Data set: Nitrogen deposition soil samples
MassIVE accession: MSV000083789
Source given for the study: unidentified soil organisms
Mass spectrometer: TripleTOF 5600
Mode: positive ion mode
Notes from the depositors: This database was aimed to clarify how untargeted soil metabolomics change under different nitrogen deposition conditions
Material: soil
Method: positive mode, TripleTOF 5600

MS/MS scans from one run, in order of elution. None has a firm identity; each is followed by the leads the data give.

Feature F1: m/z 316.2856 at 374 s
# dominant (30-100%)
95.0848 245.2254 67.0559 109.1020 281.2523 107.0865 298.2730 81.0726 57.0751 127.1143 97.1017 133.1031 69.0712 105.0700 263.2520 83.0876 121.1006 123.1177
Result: Ion formula probably C18H38NO3+.
Peak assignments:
  298.2730 C18H36NO2+ (H2O lost)
  245.2254 C18H29+ (H9NO3 lost)
  123.1177 C9H15+
  121.1006 C9H13+
  109.1020 C8H13+
  107.0865 C8H11+
  105.0700 C8H9+
  97.1017 C7H13+
  95.0848 C7H11+
  69.0712 C5H9+
  67.0559 C5H7+

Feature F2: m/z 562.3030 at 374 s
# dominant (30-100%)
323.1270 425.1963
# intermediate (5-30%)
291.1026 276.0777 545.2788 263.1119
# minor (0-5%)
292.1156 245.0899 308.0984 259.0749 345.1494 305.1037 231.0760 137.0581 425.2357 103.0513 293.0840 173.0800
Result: Ion formula probably C30H44NO9+. Some main peaks are unassigned, so the spectrum may be mixed.

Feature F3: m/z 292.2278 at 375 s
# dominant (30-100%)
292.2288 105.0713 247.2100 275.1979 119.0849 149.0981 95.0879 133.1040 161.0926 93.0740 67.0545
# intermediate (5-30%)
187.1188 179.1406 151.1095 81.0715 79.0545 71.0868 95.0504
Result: Composition C18H30NO2+; not identified further.

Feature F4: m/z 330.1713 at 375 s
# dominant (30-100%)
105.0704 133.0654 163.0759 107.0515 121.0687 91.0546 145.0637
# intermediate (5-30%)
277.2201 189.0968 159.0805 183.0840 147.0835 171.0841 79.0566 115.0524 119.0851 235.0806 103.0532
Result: Tentatively c1cc(OCC2CO2)ccc1Cc1ccc(OCC2CO2)cc1 or a related isomer (C19H20O4, [M+NH4]+).
Peak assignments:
  163.0759 C10H11O2+
  159.0805 C11H11O+
  145.0637 C10H9O+
  133.0654 C9H9O+
  119.0851 C9H11+
  105.0704 C8H9+
  103.0532 C8H7+
  91.0546 C7H7+
Possible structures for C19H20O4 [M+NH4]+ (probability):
  c1cc(OCC2CO2)ccc1Cc1ccc(OCC2CO2)cc1, p=29%
  c1ccc(OCC2CO2)c(Cc2ccccc2OCC2CO2)c1, p=12%
  c1ccc(OCC2CO2)c(Cc2ccc(OCC3CO3)cc2)c1, p=7%
  something else, p=52%

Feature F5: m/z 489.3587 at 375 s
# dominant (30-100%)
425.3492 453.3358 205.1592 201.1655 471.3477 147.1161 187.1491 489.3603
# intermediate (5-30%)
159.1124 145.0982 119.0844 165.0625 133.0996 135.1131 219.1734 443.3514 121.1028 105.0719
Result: Composition C30H49O5+; not identified further.
Peak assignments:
  489.3603 precursor
  471.3477 C30H47O4+ (H2O lost)
  453.3358 C30H45O3+ (2 H2O lost)
  443.3514 C29H47O3+ (CH2O2 lost)
  219.1734 C15H23O+
  205.1592 C14H21O+
  201.1655 C15H21+
  187.1491 C14H19+
  147.1161 C11H15+
  121.1028 C9H13+
  119.0844 C9H11+

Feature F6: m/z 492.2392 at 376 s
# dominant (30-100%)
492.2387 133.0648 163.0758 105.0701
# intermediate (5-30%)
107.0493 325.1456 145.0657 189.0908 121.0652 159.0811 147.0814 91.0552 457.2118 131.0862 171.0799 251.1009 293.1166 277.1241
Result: C29H34NO6+; most likely C29H30O6 as [M+NH4]+. No structure assigned.
Peak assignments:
  492.2387 precursor
  325.1456 C20H21O4+
  293.1166 C19H17O3+
  277.1241 C19H17O2+
  189.0908 C12H13O2+
  171.0799 C12H11O+
  163.0758 C10H11O2+
  159.0811 C11H11O+
  147.0814 C10H11O+
  145.0657 C10H9O+
  133.0648 C9H9O+
  131.0862 C10H11+
  121.0652 C8H9O+
  107.0493 C7H7O+
  105.0701 C8H9+
  91.0552 C7H7+
Possible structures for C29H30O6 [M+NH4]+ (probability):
  c1ccc(OCC2CO2)c(Cc2cccc(Cc3ccccc3OCC3CO3)c2OCC2CO2)c1, p=9%
  CC(c1ccc(OCC2CO2)cc1)(c1ccc(OCC2CO2)cc1)c1ccc(OCC2CO2)cc1, p=6%
  c1cc(OCC2CO2)ccc1Cc1ccc(Cc2ccc(OCC3CO3)cc2)c(OCC2CO2)c1, p=4%
  something else, p=81%

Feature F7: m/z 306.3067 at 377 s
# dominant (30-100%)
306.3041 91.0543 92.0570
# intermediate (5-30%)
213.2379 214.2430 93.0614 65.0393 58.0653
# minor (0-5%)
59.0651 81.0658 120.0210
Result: Ion formula probably C21H38N+. The selected precursor is its M+2 isotope peak.

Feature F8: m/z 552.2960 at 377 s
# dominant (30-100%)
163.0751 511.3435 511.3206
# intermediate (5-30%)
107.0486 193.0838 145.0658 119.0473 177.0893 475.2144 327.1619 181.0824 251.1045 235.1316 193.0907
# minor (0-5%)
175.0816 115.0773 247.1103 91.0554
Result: Ion formula probably C32H42NO7+. This scan alone may not settle the call.

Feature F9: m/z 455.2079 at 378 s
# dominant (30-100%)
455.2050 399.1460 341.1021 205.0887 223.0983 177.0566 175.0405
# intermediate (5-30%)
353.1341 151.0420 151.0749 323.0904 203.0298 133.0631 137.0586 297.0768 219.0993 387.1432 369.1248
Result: C26H31O7+; most likely C26H30O7 as [M+H]+. No structure assigned.
Peak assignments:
  455.2050 precursor
  399.1460 C22H23O7+ (C4H8 lost)
  387.1432 C21H23O7+ (C5H8 lost)
  341.1021 C19H17O6+
  323.0904 C19H15O5+
  297.0768 C17H13O5+
  223.0983 C12H15O4+
  177.0566 C10H9O3+
  175.0405 C10H7O3+
  151.0749 C9H11O2+
  137.0586 C8H9O2+

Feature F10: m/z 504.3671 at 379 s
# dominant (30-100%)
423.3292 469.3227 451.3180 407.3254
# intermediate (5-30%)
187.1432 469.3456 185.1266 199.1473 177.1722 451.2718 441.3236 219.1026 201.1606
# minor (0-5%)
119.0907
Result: Ion formula probably C30H50NO5+.
Peak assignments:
  451.3180 C30H43O3+ (2 H2O + NH3 lost)
  423.3292 C29H43O2+ (CH7NO3 lost)
  219.1026 C13H15O3+
  199.1473 C15H19+

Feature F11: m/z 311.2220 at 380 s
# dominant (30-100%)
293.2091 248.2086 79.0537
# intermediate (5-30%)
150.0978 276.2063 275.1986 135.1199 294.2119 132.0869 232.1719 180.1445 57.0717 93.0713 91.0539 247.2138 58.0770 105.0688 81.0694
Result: Ion formula probably C18H31O4+.
Peak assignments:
  293.2091 C18H29O3+ (H2O lost)
  275.1986 C18H27O2+ (2 H2O lost)
  105.0688 C8H9+
  93.0713 C7H9+
  91.0539 C7H7+
  81.0694 C6H9+
  79.0537 C6H7+

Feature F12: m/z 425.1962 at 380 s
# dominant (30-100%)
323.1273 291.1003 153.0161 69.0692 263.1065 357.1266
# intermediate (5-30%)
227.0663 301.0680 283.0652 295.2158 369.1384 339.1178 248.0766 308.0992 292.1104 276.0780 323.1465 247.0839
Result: Ion formula probably C25H29O6+.
Peak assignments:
  323.1273 C20H19O4+
  291.1003 C19H15O3+
  263.1065 C18H15O2+
  69.0692 C5H9+
Possible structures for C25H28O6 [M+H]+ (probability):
  Sigmoidin A, CC(C)=CCc1cc(C2CC(=O)c3c(O)cc(O)cc3O2)c(CC=C(C)C)c(O)c1O, p=10%
  something else, p=90%

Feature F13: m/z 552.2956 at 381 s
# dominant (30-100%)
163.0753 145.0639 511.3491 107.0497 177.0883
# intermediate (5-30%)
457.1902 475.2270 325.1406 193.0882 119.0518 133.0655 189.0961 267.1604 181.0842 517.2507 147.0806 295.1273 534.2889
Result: Ion formula probably C32H42NO7+. This scan alone may not settle the call.
Peak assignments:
  534.2889 C32H40NO6+ (H2O lost)
  325.1406 C20H21O4+
  267.1604 C15H23O4+
  163.0753 C10H11O2+
  147.0806 C10H11O+
  145.0639 C10H9O+
  133.0655 C9H9O+
  107.0497 C7H7O+

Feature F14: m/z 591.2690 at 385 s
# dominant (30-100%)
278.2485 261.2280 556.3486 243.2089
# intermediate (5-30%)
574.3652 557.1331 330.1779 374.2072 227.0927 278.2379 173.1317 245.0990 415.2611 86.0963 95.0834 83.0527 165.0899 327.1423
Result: Small ions: 86.0963 C5H12N+. No confident formula. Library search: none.

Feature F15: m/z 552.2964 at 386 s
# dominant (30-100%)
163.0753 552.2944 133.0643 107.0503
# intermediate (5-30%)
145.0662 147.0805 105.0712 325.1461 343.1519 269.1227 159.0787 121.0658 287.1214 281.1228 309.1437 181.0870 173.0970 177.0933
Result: Ion formula probably C32H42NO7+.
Peak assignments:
  552.2944 precursor
  343.1519 C20H23O5+
  325.1461 C20H21O4+
  181.0870 C10H13O3+
  173.0970 C12H13O+
  163.0753 C10H11O2+
  147.0805 C10H11O+
  145.0662 C10H9O+
  133.0643 C9H9O+
  121.0658 C8H9O+
  107.0503 C7H7O+
  105.0712 C8H9+

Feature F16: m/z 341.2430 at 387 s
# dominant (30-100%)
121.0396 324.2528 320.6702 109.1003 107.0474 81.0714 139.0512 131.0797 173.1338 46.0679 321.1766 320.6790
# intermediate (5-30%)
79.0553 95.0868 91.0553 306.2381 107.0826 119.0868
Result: Small ions: 95.0868 C7H11+, 81.0714 C6H9+, 79.0553 C6H7+. No confident formula. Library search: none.

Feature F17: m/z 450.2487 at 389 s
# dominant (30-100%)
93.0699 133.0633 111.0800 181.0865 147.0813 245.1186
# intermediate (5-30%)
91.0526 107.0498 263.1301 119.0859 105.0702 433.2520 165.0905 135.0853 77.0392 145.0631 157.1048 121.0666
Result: Ion formula probably C24H36NO7+.
Peak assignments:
  263.1301 C15H19O4+
  245.1186 C15H17O3+
  181.0865 C10H13O3+
  165.0905 C10H13O2+
  147.0813 C10H11O+
  119.0859 C9H11+
  111.0800 C7H11O+
  107.0498 C7H7O+
  105.0702 C8H9+
  93.0699 C7H9+
  77.0392 C6H5+

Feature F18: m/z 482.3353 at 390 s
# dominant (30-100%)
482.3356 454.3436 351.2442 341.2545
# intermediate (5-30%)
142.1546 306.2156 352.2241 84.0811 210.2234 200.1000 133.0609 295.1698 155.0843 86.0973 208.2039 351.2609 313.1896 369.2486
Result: Mass differences fit CO to 454.3436. Small ions: 86.0973 C5H12N+, 84.0811 C5H10N+. No confident formula. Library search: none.

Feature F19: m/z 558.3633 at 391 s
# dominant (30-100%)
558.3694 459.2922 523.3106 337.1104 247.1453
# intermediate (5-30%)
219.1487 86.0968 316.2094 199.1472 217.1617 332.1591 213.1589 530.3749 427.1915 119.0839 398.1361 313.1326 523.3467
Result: Small ions: 86.0968 C5H12N+. No confident formula. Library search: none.

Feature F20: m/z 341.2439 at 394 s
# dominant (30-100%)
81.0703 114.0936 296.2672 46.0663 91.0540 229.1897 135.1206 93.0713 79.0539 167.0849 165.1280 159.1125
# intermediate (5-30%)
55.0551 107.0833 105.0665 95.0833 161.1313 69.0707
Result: Small ions: 93.0713 C7H9+, 81.0703 C6H9+, 69.0707 C5H9+, 55.0551 C4H7+, 46.0663 C2H8N+. No confident formula. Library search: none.

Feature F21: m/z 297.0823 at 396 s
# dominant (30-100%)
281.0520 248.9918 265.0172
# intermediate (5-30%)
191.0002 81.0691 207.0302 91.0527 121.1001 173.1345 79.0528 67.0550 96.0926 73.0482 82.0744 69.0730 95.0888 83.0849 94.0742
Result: Likely siloxane background ion.

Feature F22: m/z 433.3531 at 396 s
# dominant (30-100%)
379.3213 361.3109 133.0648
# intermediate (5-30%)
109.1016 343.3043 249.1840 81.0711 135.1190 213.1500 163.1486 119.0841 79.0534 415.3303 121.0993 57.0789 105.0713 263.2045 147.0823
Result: C24H49O6+; most likely C24H48O6 as [M+H]+. No structure assigned. Likely class: Fatty Acyls.
Peak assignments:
  379.3213 C24H43O3+ (3 H2O lost)
  361.3109 C24H41O2+ (H8O4 lost)
  213.1500 C12H21O3+
  163.1486 C12H19+
  133.0648 C9H9O+
  119.0841 C9H11+
  109.1016 C8H13+
  105.0713 C8H9+
  81.0711 C6H9+
  79.0534 C6H7+
Possible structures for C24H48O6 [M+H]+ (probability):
  Tetrasclerol F, CCCCCCCCCC(O)C(O)CCC(O)C(O)CCCCCCCCC(=O)O, p=12%
  something else, p=88%

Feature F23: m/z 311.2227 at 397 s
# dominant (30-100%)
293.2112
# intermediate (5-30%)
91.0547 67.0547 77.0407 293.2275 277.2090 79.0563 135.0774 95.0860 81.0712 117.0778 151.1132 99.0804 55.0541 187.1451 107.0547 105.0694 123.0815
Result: C18H31O4+; most likely C18H30O4 as [M+H]+. No structure assigned.
Peak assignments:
  293.2112 C18H29O3+ (H2O lost)
  151.1132 C10H15O+
  123.0815 C8H11O+
  105.0694 C8H9+
  99.0804 C6H11O+
  95.0860 C7H11+
  91.0547 C7H7+
  81.0712 C6H9+
  67.0547 C5H7+
  55.0541 C4H7+

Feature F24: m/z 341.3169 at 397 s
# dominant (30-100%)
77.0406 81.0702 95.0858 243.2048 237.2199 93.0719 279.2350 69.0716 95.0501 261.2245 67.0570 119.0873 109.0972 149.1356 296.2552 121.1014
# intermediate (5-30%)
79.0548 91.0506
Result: Ion formula probably C20H41N2O2+. Another ion of the same compound would help confirm this.
Peak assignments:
  243.2048 C13H27N2O2+ (C7H14 lost)
  237.2199 C16H29O+
  121.1014 C9H13+
  119.0873 C9H11+
  95.0858 C7H11+
  95.0501 C6H7O+
  91.0506 C2H7N2O2+
  81.0702 C6H9+
  79.0548 C6H7+
  69.0716 C5H9+

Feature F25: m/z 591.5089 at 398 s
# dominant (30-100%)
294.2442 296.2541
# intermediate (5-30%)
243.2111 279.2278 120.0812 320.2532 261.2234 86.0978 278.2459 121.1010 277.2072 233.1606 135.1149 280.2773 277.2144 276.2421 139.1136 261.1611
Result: Small ions: 120.0812 C8H10N+, 86.0978 C5H12N+. No confident formula. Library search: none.
